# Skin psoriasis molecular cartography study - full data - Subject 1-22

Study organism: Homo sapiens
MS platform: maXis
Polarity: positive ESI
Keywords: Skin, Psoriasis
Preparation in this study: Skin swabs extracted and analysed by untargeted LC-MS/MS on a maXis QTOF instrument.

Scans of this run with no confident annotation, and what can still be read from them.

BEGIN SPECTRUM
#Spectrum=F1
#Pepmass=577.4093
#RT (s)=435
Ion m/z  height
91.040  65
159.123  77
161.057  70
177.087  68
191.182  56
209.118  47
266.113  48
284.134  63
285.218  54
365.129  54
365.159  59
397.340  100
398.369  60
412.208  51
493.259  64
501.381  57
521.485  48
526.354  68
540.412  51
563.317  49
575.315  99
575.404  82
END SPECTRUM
Best ion formula, uncertain: C34H57O7+. A better scan would help confirm this. Some main peaks are unassigned, so the spectrum may be mixed.

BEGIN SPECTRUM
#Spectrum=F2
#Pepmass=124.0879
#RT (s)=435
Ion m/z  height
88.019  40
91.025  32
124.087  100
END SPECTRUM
Best ion formula, uncertain: C6H10N3+. A better scan would help confirm this.

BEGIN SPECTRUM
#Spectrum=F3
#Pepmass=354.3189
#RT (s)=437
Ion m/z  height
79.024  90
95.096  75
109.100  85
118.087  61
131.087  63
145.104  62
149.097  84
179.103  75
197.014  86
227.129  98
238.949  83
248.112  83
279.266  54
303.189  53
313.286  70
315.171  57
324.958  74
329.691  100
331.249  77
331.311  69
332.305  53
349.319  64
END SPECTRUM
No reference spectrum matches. No formula scored well. Fragments with one fitting formula: 149.097 C10H13O+, 118.087 C5H12NO2+.

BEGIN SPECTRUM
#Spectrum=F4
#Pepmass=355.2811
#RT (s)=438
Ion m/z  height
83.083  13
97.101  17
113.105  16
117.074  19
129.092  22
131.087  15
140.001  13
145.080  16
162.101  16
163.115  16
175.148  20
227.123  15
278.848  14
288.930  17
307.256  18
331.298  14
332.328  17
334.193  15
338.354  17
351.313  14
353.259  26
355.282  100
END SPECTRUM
Best ion formula, uncertain: C19H40NaO4+. Another ion of the same compound would help confirm this. Some main peaks are unassigned, so the spectrum may be mixed.

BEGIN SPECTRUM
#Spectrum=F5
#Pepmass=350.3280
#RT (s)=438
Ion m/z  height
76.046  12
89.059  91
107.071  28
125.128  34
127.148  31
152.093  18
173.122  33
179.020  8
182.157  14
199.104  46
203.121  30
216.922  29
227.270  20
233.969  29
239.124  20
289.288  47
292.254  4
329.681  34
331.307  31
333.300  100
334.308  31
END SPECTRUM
Best ion formula, uncertain: C19H44NO4+. A better scan would help confirm this.

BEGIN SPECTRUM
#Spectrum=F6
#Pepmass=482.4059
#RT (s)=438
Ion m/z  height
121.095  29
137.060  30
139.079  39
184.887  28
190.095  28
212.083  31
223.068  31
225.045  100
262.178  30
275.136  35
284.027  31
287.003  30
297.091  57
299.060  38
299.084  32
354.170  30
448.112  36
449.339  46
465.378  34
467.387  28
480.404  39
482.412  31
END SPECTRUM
Best ion formula, uncertain: C25H56NO7+. A better scan would help confirm this. Some main peaks are unassigned, so the spectrum may be mixed.

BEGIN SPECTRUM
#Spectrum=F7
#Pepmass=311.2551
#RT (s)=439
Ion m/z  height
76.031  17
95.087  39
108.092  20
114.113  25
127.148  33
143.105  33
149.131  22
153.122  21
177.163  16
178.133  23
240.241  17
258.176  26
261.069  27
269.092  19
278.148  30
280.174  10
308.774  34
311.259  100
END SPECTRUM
Best ion formula, uncertain: C19H35O3+. A better scan would help confirm this. Some main peaks are unassigned, so the spectrum may be mixed.

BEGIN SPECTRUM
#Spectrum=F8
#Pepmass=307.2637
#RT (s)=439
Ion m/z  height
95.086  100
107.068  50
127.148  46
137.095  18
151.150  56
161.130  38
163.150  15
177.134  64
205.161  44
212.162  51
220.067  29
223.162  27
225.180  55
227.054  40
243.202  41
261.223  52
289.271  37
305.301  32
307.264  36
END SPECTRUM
Best ion formula, uncertain: C20H35O2+. Some main peaks are unassigned, so the spectrum may be mixed.

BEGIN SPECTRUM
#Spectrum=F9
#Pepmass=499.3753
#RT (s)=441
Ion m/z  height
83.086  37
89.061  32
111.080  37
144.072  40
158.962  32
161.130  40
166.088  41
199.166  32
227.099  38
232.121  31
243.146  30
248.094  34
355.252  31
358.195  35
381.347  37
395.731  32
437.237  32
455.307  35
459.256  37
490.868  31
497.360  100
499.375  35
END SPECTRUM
Best ion formula, uncertain: C32H51O4+. A better scan would help confirm this. Some main peaks are unassigned, so the spectrum may be mixed.

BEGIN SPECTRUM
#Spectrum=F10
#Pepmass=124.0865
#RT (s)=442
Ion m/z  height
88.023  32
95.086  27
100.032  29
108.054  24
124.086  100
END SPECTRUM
Best ion formula, uncertain: C6H10N3+. A better scan would help confirm this.

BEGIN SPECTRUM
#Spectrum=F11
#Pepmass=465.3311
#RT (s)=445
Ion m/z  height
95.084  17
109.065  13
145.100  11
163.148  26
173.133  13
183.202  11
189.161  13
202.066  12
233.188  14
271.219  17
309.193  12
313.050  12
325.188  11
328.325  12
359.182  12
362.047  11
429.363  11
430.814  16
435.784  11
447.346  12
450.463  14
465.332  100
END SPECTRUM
Best ion formula, uncertain: C29H46NaO3+. Another ion of the same compound would help confirm this.

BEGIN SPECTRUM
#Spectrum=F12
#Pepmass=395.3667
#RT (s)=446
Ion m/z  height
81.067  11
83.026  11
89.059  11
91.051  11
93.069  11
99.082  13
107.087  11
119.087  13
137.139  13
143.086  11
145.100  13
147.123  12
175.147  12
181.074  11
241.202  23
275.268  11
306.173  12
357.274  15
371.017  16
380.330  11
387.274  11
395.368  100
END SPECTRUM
Best ion formula, uncertain: C29H47+. A better scan would help confirm this. Some main peaks are unassigned, so the spectrum may be mixed.

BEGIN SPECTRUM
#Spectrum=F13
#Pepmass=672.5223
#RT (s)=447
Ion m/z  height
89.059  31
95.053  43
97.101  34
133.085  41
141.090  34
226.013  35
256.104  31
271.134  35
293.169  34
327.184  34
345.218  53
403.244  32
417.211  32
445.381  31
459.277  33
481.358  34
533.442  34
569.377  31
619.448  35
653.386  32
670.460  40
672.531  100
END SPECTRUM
Best ion formula, uncertain: C34H74NO11+. A better scan would help confirm this.

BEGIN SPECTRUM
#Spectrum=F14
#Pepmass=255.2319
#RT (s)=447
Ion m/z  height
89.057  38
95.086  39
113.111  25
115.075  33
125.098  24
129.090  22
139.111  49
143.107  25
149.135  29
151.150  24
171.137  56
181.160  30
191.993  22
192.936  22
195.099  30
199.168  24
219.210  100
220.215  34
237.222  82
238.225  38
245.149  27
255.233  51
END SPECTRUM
The ion is C16H31O2+.

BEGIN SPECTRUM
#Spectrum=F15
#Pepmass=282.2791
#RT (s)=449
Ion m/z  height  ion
95.087  6  C7H11+
97.102  9  C7H13+
108.091  5
111.078  10
112.088  5
114.092  7  C6H12NO+
123.118  8
128.107  10  C7H14NO+
135.116  11  C10H15+
139.108  5
142.120  9
149.133  5  C11H17+
151.148  5  C11H19+
171.083  5
191.177  6
212.240  5
240.267  5  C16H34N+ loss of C2H2O
247.242  19  C18H31+ loss of H2O + NH3
247.277  5
264.116  5
265.253  14  C18H33O+ loss of NH3
282.279  100  precursor
END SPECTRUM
The ion is C18H36NO+.

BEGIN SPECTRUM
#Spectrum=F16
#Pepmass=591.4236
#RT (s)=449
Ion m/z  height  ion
135.117  5  C10H15+
207.219  3
211.150  4
385.305  3
386.304  4
393.351  4  C29H45+
411.362  100  C29H47O+
412.366  44
413.370  3
429.371  8  C29H49O2+
429.902  4
430.376  8
530.306  3
589.418  4
591.422  13
END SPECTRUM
[M+H]+ of C35H58O7; a weak lead is CCC(CCC(C)C1CCC2C3C(=O)C=C4CC(OC5OC(CO)C(O)C(O)C5O)CCC4(C)C3CCC12C)C(C)C or something close to it. Class: Steroids and steroid derivatives.
Candidates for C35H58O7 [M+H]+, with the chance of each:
- CCC(CCC(C)C1CCC2C3C(=O)C=C4CC(OC5OC(CO)C(O)C(O)C5O)CCC4(C)C3CCC12C)C(C)C 57%
- not listed 43%

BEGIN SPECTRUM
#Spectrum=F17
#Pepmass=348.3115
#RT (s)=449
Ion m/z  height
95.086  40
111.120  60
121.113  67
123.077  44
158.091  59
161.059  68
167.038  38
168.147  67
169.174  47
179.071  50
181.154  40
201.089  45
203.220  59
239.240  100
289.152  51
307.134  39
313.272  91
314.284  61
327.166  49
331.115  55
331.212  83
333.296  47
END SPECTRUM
Best ion formula, uncertain: C19H42NO4+. Some main peaks are unassigned, so the spectrum may be mixed.

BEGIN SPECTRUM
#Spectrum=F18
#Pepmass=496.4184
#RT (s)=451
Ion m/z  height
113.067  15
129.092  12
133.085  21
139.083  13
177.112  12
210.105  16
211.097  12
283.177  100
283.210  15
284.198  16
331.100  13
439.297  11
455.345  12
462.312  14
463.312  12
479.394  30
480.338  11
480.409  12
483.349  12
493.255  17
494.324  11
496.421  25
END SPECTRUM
Ion C26H58NO7+, likely [M+NH4]+ of C26H54O7; structure open.

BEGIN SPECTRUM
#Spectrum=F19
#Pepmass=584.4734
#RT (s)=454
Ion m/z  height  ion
89.060  9  C4H9O2+
107.087  5
117.093  8
125.138  6
133.086  39  C6H13O3+
168.103  7
177.115  14  C11H15NO+•
184.104  6
184.123  6  C14H16+•
197.226  7  C14H29+
210.921  6
251.134  6
287.711  6
329.301  9
330.316  10
369.235  7
397.308  9
418.369  6
567.443  47  C30H63O9+ loss of NH3
567.569  9
568.445  26  C29H62NO9+ loss of CH4
584.474  100  precursor
END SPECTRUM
Best ion formula, uncertain: C30H66NO9+.

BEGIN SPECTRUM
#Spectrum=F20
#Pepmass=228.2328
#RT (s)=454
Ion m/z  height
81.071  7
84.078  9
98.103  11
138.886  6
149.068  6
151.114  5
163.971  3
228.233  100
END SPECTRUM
Best ion formula, uncertain: C14H30NO+. A better scan would help confirm this.

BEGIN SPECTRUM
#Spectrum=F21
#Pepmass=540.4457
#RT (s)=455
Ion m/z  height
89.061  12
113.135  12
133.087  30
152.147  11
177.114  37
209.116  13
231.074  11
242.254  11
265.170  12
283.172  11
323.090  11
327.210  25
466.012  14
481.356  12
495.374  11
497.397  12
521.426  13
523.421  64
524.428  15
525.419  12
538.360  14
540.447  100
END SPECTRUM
Best ion formula, uncertain: C28H62NO8+.

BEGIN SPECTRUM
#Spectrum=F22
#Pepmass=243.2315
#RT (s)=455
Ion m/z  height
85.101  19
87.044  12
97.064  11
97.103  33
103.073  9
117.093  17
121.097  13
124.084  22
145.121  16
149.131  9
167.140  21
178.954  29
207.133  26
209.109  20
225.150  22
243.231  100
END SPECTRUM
Ion C15H31O2+, likely [M+H]+ of C15H30O2; structure open. Some main peaks are unassigned, so the spectrum may be mixed.
